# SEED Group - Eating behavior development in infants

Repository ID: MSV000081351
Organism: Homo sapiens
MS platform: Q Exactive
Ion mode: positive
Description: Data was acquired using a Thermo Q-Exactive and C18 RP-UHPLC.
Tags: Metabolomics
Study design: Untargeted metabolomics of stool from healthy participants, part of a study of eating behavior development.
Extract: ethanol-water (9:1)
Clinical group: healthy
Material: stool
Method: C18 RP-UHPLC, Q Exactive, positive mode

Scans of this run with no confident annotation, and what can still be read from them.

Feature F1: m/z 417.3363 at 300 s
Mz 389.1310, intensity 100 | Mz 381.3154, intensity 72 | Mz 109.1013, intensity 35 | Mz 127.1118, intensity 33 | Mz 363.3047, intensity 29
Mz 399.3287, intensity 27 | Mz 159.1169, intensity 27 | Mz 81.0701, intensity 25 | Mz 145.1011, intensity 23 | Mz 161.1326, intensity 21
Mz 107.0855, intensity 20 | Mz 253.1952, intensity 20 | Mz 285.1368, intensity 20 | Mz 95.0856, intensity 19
Likely formula C27H48O5 ([M+H-2H2O]+, ion C27H45O3+). Likely class: Steroids and steroid derivatives.
Chance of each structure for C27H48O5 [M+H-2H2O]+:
- CC(CO)CC(O)CC(C)C1CCC2C3C(O)CC4CC(O)CCC4(C)C3CC(O)C12C (0.06)
- Latimerol, CC(CCCC(CO)CO)C1CCC2C3C(O)CC4CC(O)CCC4(C)C3CC(O)C12C (0.05)
- 5beta-Bufol, CC(CCCC(C)(O)CO)C1CCC2C3C(O)CC4CC(O)CCC4(C)C3CC(O)C12C (0.04)
- other (0.85)
Peak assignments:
- 81.0701 C6H9+
- 95.0856 C7H11+
- 107.0855 C8H11+
- 109.1013 C8H13+
- 127.1118 C8H15O+
- 145.1011 C11H13+
- 159.1169 C12H15+
- 161.1326 C12H17+
- 363.3047 C27H39+ (3 H2O lost)
- 381.3154 C27H41O+ (2 H2O lost)

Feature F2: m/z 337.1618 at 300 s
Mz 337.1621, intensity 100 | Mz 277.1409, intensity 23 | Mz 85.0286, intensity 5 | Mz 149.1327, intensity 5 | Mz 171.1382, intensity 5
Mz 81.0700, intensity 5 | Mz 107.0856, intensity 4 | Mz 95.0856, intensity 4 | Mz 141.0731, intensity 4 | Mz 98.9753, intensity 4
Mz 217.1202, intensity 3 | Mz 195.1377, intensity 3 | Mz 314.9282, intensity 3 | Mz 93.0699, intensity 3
Likely formula C16H26O6 ([M+Na]+, ion C16H26NaO6+). This scan alone may not settle the call.
Peak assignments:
- 81.0700 C6H9+
- 85.0286 C4H5O2+
- 93.0699 C7H9+
- 95.0856 C7H11+
- 107.0856 C8H11+
- 149.1327 C11H17+
- 171.1382 C10H19O2+
- 195.1377 C12H19O2+
- 217.1202 C12H18NaO2+
- 277.1409 C14H22NaO4+ (C2H4O2 lost)
- 337.1621 precursor

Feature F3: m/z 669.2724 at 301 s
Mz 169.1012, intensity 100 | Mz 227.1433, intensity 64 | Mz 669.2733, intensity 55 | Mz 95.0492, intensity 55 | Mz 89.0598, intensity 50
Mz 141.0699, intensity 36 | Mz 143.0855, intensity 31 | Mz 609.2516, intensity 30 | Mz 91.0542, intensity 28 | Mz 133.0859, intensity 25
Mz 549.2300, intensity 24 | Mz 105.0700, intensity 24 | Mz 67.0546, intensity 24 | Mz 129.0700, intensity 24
Best ion formula, uncertain: C30H46NaO15+. This ion alone may not settle the call.
Peak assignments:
- 67.0546 C5H7+
- 89.0598 C4H9O2+
- 91.0542 C7H7+
- 95.0492 C6H7O+
- 105.0700 C8H9+
- 129.0700 C10H9+
- 141.0699 C11H9+
- 143.0855 C11H11+
- 169.1012 C13H13+
- 227.1433 C16H19O+
- 549.2300 C26H38NaO11+
- 609.2516 C28H42NaO13+ (C2H4O2 lost)
- 669.2733 precursor

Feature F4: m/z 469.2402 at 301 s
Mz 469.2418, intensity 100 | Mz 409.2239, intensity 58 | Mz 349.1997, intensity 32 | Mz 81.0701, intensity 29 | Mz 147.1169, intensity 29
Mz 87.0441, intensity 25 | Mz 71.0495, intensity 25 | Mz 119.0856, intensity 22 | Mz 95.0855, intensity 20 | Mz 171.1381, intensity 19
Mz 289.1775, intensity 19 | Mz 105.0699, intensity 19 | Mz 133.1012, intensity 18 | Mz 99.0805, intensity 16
Best ion formula, uncertain: C22H38NaO9+. This ion alone may not settle the call.
Peak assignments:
- 71.0495 C4H7O+
- 81.0701 C6H9+
- 87.0441 C4H7O2+
- 95.0855 C7H11+
- 99.0805 C6H11O+
- 105.0699 C8H9+
- 119.0856 C9H11+
- 147.1169 C11H15+
- 171.1381 C10H19O2+
- 289.1775 C16H26NaO3+
- 409.2239 C22H33O7+ (H5NaO2 lost)
- 469.2418 precursor

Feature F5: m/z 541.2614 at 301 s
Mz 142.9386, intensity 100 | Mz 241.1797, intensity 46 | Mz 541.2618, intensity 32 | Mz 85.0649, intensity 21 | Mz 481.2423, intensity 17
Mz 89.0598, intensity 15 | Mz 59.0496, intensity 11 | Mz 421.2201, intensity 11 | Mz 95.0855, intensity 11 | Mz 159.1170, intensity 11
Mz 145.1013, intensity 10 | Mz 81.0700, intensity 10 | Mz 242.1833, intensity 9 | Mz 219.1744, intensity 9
Best ion formula, uncertain: C27H41O11+. This scan alone may not settle the call.
Peak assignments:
- 59.0496 C3H7O+
- 81.0700 C6H9+
- 85.0649 C5H9O+
- 89.0598 C4H9O2+
- 95.0855 C7H11+
- 145.1013 C11H13+
- 159.1170 C12H15+
- 219.1744 C15H23O+
- 241.1797 C14H25O3+
- 481.2423 C25H37O9+ (C2H4O2 lost)
- 541.2618 precursor

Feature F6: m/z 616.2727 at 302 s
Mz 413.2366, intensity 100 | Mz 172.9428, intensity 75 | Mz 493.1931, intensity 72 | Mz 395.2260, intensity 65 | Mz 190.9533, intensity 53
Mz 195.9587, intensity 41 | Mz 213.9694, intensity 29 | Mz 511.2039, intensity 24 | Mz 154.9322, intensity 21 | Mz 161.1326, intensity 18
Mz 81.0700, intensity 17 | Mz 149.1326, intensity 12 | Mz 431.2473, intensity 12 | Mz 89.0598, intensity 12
By mass alone: 161.1326 C12H17+, 149.1326 C11H17+, 89.0598 C4H9O2+, 81.0700 C6H9+. Formula: undetermined. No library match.

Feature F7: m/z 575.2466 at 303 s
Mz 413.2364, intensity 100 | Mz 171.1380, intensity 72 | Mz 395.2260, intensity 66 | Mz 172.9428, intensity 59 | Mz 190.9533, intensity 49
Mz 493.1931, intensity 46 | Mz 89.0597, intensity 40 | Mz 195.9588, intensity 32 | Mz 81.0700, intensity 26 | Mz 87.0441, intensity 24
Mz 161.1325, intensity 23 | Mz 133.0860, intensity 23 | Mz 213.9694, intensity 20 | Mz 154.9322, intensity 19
By mass alone: 171.1380 C10H19O2+, 161.1325 C12H17+, 89.0597 C4H9O2+, 87.0441 C4H7O2+, 81.0700 C6H9+. Commonly read as 89.0597 (polyethylene glycol unit), though other structures fit. Formula: undetermined. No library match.

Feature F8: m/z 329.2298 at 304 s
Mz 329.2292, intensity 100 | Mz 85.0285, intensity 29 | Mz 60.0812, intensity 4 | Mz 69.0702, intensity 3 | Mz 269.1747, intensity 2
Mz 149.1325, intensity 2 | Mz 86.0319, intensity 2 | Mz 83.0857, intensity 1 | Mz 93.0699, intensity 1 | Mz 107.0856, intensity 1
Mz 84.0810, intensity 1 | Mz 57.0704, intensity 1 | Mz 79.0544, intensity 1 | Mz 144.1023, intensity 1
Likely formula C16H34O5 ([M+Na]+, ion C16H34NaO5+). This ion alone may not settle the call.
Peak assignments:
- 69.0702 C5H9+
- 83.0857 C6H11+
- 85.0285 C4H5O2+
- 93.0699 C7H9+
- 149.1325 C11H17+
- 329.2292 precursor
